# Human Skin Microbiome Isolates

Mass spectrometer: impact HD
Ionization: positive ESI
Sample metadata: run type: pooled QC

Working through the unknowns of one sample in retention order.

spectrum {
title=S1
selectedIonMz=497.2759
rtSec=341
497.274: 100 [precursor] / 441.212: 33 [C22H26N8NaO+ loss of C4H8] / 442.213: 11 / 385.148: 4 / 459.225: 1 / 235.039: 1 / 237.092: 1 / 443.225: 1
}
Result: Ion formula probably C26H34N8NaO+. This scan alone may not settle the call.

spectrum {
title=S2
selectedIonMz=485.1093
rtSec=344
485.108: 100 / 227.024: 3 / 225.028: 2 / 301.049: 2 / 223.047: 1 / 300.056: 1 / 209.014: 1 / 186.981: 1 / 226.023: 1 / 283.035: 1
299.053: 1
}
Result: Reads as siloxane background ion. This scan alone may not settle the call.

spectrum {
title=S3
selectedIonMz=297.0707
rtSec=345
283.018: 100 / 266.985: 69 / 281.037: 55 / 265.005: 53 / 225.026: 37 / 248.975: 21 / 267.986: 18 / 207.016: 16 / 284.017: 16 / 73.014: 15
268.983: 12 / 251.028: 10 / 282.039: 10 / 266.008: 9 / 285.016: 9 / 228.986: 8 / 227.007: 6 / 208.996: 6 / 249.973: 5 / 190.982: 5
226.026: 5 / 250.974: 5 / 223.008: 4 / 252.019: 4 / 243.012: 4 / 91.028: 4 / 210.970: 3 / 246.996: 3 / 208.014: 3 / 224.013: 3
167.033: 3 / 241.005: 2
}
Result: Reads as metal adduct ion.

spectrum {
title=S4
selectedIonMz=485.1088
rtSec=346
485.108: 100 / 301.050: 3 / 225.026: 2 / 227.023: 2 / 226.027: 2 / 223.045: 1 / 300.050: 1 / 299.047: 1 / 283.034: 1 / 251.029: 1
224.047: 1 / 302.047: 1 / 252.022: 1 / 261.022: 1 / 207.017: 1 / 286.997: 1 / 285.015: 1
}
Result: Reads as siloxane background ion. This scan alone may not settle the call.

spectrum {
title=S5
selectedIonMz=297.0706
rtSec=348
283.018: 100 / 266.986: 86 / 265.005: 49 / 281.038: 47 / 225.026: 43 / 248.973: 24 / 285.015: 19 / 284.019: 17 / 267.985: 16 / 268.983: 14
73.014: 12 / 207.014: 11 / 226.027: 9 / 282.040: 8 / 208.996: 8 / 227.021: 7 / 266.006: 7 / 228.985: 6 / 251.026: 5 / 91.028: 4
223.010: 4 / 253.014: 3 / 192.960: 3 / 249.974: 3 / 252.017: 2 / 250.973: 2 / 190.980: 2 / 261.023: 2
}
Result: Reads as metal adduct ion.

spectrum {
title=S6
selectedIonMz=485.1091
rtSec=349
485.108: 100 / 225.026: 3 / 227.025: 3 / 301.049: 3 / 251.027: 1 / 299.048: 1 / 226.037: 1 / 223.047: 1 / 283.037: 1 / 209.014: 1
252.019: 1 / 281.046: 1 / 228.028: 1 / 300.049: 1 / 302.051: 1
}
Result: Reads as siloxane background ion. This scan alone may not settle the call.

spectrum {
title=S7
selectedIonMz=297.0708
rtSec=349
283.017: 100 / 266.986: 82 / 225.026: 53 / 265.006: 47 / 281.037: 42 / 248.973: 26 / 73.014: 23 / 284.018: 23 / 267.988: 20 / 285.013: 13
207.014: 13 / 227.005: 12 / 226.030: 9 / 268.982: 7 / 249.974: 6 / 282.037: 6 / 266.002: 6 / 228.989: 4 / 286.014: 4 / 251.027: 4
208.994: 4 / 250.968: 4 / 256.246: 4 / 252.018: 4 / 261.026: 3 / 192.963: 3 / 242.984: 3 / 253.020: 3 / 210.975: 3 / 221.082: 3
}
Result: Reads as metal adduct ion.

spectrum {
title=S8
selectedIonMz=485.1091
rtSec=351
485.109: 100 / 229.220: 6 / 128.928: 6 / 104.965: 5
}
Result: Reads as siloxane background ion. This scan alone may not settle the call.

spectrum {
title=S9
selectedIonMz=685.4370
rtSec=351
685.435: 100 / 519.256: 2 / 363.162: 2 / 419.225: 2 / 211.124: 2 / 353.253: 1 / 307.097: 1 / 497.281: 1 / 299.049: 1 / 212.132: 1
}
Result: Ion formula probably C42H63NaO4P+. Another ion of the same compound would help confirm this.

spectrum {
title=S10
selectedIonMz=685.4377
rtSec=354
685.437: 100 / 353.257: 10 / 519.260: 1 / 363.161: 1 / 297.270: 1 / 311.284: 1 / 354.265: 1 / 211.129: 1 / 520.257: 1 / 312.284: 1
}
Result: [M+Na]+ of C42H63O4P, probably Tris(2,4-di-tert-butylphenyl)phosphate, CC(C)(C)c1ccc(OP(=O)(Oc2ccc(C(C)(C)C)cc2C(C)(C)C)Oc2ccc(C(C)(C)C)cc2C(C)(C)C)c(C(C)(C)C)c1. Another ion of the same compound would help confirm this.

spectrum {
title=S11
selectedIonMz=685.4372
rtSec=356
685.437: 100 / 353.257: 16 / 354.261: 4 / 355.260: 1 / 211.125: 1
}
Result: [M+Na]+ of C42H63O4P, probably Tris(2,4-di-tert-butylphenyl)phosphate, CC(C)(C)c1ccc(OP(=O)(Oc2ccc(C(C)(C)C)cc2C(C)(C)C)Oc2ccc(C(C)(C)C)cc2C(C)(C)C)c(C(C)(C)C)c1. Another ion of the same compound would help confirm this.

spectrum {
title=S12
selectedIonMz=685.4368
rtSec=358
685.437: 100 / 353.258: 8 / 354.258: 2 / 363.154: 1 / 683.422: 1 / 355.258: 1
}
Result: [M+Na]+ of C42H63O4P, probably Tris(2,4-di-tert-butylphenyl)phosphate, CC(C)(C)c1ccc(OP(=O)(Oc2ccc(C(C)(C)C)cc2C(C)(C)C)Oc2ccc(C(C)(C)C)cc2C(C)(C)C)c(C(C)(C)C)c1. Another ion of the same compound would help confirm this.

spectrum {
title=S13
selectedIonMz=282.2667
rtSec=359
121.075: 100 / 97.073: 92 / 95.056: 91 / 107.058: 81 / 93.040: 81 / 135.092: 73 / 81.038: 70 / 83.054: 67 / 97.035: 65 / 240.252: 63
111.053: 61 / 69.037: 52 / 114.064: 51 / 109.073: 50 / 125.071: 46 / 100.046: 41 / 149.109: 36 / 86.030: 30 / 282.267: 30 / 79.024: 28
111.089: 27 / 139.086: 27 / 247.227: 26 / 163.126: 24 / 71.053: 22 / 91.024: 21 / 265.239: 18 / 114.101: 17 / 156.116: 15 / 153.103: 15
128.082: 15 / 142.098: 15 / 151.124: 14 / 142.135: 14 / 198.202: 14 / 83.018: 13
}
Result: Mass differences fit NH3 to 265.239.

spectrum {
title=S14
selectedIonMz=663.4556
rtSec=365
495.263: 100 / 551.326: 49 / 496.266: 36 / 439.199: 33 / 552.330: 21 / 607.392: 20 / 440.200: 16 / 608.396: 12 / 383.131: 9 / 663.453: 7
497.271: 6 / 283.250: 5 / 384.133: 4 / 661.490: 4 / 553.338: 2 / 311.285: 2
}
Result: Ion formula probably C42H64O4P+. The call may need more than this one scan.

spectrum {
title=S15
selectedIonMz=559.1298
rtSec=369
559.129: 100 [precursor] / 357.058: 2 / 301.050: 2 / 225.028: 1 / 223.046: 1 [C6H9ClN6Na+] / 299.050: 1 / 284.995: 1 / 286.995: 1 / 224.047: 1 / 300.050: 1
227.026: 1 / 356.059: 1 / 358.062: 1
}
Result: Ion formula probably C26H25ClN6NaO3S+. This scan alone may not settle the call.
Structure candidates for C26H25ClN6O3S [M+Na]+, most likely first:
- 0.08 N#CCCN(C1CCCC1)S(=O)(=O)c1ccc(Nc2ncc3c(n2)-c2ccc(Cl)cc2NC(=O)C3)cc1
- 0.03 [C-]#[N+]CCN(C1CCCC1)S(=O)(=O)c1ccc(Nc2ncc3c(n2)-c2ccc(Cl)cc2NC(=O)C3)cc1
- 0.89 not listed

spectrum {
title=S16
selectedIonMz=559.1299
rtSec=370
559.129: 100 [precursor] / 357.059: 3 [C22H13O3S+] / 223.047: 2 / 225.031: 2 / 286.994: 2 [C10H5ClN4NaO3+] / 227.023: 1 / 301.048: 1 / 299.050: 1 / 300.049: 1 / 356.061: 1
358.059: 1 / 284.996: 1 / 285.996: 1 / 224.047: 1 / 226.027: 1 / 355.061: 1 / 283.035: 1 / 281.038: 1 / 73.014: 1
}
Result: Ion formula probably C26H25ClN6NaO3S+. This scan alone may not settle the call.
Structure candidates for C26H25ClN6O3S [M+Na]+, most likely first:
- 0.08 N#CCCN(C1CCCC1)S(=O)(=O)c1ccc(Nc2ncc3c(n2)-c2ccc(Cl)cc2NC(=O)C3)cc1
- 0.03 [C-]#[N+]CCN(C1CCCC1)S(=O)(=O)c1ccc(Nc2ncc3c(n2)-c2ccc(Cl)cc2NC(=O)C3)cc1
- 0.89 not listed
